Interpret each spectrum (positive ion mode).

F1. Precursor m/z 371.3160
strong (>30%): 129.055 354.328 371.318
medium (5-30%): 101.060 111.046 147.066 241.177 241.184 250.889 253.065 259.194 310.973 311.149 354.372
The ion is C22H43O4+. Retention 0.2 min.

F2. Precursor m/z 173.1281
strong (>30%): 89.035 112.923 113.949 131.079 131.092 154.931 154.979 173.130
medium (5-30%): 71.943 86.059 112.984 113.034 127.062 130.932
No annotation. Retention 0.2 min.

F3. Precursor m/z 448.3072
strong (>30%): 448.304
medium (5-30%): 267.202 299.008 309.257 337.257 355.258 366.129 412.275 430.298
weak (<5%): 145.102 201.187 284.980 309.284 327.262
Ion C26H42NO5+, likely [M+H]+ of C26H41NO5; structure open. Retention 0.3 min.

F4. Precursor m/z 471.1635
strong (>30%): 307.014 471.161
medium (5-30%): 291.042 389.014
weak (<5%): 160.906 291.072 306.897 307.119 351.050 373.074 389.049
Ion formula probably C20H32KO10+. Another ion of the same compound would help confirm this. Retention 0.4 min.

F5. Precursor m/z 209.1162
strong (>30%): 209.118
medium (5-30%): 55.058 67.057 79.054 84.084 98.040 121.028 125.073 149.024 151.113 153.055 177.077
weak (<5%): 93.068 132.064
Fragments with one fitting formula: 153.055 C8H9O3+, 79.054 C6H7+. Retention 0.4 min.

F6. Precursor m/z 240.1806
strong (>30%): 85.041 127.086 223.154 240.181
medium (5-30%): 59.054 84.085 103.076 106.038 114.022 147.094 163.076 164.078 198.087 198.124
Neutral losses: NH3 to 223.154. Retention 0.4 min.

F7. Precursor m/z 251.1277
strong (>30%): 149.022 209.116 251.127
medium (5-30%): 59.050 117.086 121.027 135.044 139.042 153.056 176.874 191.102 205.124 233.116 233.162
Ion formula probably C12H20NaO4+. The call may need more than this one scan. Estimated probability 0.64. Retention 0.4 min.
Annotated peaks: 251.127 = C12H20NaO4+ precursor; 233.116 = C12H18NaO3+ (H2O lost); 209.116 = C12H17O3+ (H3NaO lost); 135.044 = C8H7O2+ (C4H13NaO2 lost); 121.027 = C5H6NaO2+ (C7H14O2 lost)

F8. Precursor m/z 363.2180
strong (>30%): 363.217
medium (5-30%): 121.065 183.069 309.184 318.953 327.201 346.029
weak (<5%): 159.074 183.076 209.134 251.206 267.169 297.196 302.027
Ion C21H31O5+, likely [M+H]+ of C21H30O5; structure open. Retention 0.4 min.

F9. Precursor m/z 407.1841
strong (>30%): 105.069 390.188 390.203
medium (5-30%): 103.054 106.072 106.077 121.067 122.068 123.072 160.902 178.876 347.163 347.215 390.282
Neutral losses: C2H4O2 to 347.163. Fragments with one fitting formula: 103.054 C8H7+. Retention 0.5 min.

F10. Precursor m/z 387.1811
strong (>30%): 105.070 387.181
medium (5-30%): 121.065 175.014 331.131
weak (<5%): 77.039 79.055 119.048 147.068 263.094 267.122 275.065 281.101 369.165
[M+H]+ of C22H26O6; best candidate, uncertain: Cc1ccc(C2OC3COC(c4ccc(C)cc4)OC3C(C(O)CO)O2)cc1. Estimated probability 0.51. Retention 0.6 min.
Annotated peaks: 387.181 = C22H27O6+ precursor; 281.101 = C14H17O6+ (C8H10 lost); 267.122 = C14H19O5+ (C8H8O lost); 121.065 = C8H9O+; 119.048 = C8H7O+; 105.070 = C8H9+
Candidates for C22H26O6 [M+H]+, with the chance of each: Cc1ccc(C2OC3COC(c4ccc(C)cc4)OC3C(C(O)CO)O2)cc1 0.51; Cc1ccc(C2OCC(C(O)C(O)C3COC(c4ccc(C)cc4)O3)O2)cc1 0.05; none of these 0.44

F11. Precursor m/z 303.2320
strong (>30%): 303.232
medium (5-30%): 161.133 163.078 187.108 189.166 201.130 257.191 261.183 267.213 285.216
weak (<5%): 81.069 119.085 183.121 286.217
The ion is C20H31O2+. Retention 0.8 min.

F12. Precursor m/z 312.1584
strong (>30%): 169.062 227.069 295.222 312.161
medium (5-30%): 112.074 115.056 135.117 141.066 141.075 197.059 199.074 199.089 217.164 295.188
Ion formula probably C19H22NO3+. A better scan would help confirm this. Retention 0.8 min.

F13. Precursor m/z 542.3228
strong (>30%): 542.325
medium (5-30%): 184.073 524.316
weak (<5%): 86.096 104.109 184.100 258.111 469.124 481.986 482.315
Likely the lipid LPC 20:5 (C28H48NO7P, [M+H]+). Estimated probability 0.80. Retention 1.0 min.
Annotated peaks: 542.325 = C28H49NO7P+ precursor; 524.316 = C28H47NO6P+ (H2O lost); 184.073 = C5H15NO4P+

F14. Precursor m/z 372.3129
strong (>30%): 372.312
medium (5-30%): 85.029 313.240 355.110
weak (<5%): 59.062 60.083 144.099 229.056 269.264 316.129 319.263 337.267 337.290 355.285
The ion is C21H42NO4+. A better scan would help confirm this. Retention 1.0 min.

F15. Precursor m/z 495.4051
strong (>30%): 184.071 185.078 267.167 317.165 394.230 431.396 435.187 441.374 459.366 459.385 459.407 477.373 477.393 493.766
Neutral losses: H2O to 477.393, 3 H2O to 441.374. Retention 1.5 min.

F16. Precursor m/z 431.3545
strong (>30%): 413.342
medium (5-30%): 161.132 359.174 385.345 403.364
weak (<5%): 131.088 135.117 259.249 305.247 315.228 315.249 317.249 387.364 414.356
Ion formula probably C28H47O3+. Estimated probability 0.85. Retention 1.9 min.
Annotated peaks: 413.342 = C28H45O2+ (H2O lost); 385.345 = C27H45O+ (CH2O2 lost); 305.247 = C20H33O2+ (C8H14O lost); 161.132 = C12H17+; 135.117 = C10H15+

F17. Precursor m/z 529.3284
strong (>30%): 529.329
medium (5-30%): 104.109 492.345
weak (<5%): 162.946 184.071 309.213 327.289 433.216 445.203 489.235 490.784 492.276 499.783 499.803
Ion formula probably C26H51NaO7P+. Another ion of the same compound would help confirm this. Retention 2.0 min.

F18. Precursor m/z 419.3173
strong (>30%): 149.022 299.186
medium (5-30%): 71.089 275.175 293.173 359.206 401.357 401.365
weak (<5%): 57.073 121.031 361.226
Ion formula probably C26H43O4+. Retention 2.2 min.

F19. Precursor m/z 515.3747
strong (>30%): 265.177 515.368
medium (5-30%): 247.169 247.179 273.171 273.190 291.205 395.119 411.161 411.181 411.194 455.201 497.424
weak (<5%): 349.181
Ion formula probably C30H52NaO5+. A better scan would help confirm this. Retention 2.2 min.

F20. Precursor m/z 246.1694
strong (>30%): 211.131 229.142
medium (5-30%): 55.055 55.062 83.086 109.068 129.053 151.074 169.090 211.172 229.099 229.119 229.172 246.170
Ion formula probably C12H24NO4+. The call may need more than this one scan. Retention 2.4 min.

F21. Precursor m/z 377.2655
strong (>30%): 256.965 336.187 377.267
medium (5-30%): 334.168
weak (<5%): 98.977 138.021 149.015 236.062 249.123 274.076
Ion formula probably C21H38NaO4+. Another ion of the same compound would help confirm this. Some main peaks are unassigned, so the spectrum may be mixed. Retention 2.4 min.

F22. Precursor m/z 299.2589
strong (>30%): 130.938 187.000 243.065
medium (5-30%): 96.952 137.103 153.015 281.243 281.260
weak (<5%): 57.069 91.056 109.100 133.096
The ion is C18H35O3+. A better scan would help confirm this. Some main peaks are unassigned, so the spectrum may be mixed. Retention 3.1 min.

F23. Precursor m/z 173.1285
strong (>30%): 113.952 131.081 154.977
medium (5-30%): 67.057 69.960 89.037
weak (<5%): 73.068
Neutral losses: C3H6 to 131.081. Fragments with one fitting formula: 131.081 C5H11N2O2+. Retention 3.4 min.

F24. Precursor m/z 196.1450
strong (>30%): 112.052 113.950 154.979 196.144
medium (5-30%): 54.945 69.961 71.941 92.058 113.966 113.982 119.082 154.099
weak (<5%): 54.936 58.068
Ion formula probably C10H18N3O+. Another ion of the same compound would help confirm this. Some main peaks are unassigned, so the spectrum may be mixed. Retention 3.5 min.

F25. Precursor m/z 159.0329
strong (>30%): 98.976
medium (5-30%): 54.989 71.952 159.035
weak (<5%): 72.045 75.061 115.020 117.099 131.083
Likely inorganic or metal-containing ion. Estimated probability 0.80. Retention 3.5 min.

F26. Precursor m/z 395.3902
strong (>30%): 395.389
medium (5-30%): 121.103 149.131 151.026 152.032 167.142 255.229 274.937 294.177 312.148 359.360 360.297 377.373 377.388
The ion is C26H51O2+. A better scan would help confirm this. Retention 3.7 min.

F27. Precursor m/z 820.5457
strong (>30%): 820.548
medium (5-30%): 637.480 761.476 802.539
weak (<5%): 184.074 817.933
Likely the lipid PC 36:4;O (C44H80NO9P, [M+Na]+). Estimated probability 0.86. Retention 3.9 min.
Annotated peaks: 820.548 = C44H80NNaO9P+ precursor; 802.539 = C44H78NNaO8P+ (H2O lost); 761.476 = C41H71NaO9P+ (C3H9N lost)

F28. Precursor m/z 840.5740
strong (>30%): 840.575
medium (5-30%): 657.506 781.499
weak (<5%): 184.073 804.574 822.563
Neutral losses: H2O to 822.563, C3H9N to 781.499. Retention 4.4 min.

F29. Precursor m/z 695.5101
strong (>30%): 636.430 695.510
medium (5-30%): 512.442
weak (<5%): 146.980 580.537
The ion is C37H73N2NaO6P+. A better scan would help confirm this. Retention 4.5 min.

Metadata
Sample origin: Homo sapiens
Material: plasma
Title: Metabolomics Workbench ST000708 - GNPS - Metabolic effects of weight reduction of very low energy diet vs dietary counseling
